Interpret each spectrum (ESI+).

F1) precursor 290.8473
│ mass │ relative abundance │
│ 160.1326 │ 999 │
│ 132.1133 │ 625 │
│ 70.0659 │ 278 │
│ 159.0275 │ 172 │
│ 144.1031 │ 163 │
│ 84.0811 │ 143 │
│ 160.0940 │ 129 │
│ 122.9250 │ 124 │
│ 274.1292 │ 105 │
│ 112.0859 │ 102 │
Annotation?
Fragments with one fitting formula: 84.0811 C5H10N+, 70.0659 C4H8N+. Possible markers: 70.0659 (proline immonium). Elutes at 0.2 min.

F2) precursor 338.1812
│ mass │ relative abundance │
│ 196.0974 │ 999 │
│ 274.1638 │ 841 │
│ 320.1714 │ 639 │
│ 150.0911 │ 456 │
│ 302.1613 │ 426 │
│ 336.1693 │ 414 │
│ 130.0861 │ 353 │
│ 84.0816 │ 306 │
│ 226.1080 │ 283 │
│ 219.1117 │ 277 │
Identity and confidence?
Mass differences fit H2O to 320.1714, 2 H2O to 302.1613, CH2O2 + H2O to 274.1638. Fragments with one fitting formula: 84.0816 C5H10N+. Possible markers: 84.0816 (lysine or pipecolate immonium). Elutes at 0.5 min.

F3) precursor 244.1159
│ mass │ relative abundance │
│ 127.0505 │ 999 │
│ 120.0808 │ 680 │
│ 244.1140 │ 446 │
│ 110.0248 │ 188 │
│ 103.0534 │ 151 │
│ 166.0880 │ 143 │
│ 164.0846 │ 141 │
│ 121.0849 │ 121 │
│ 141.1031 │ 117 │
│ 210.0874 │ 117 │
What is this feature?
Unassigned. Elutes at 0.6 min.

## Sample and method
Organism: Homo sapiens
Instrument: maXis
Preparation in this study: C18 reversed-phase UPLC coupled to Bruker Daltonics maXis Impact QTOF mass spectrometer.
Study design: Human fecal samples analysed by untargeted LC-MS metabolomics.
Run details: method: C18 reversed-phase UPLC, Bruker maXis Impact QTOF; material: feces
Data set: ONR - Human- QTOF
Accession: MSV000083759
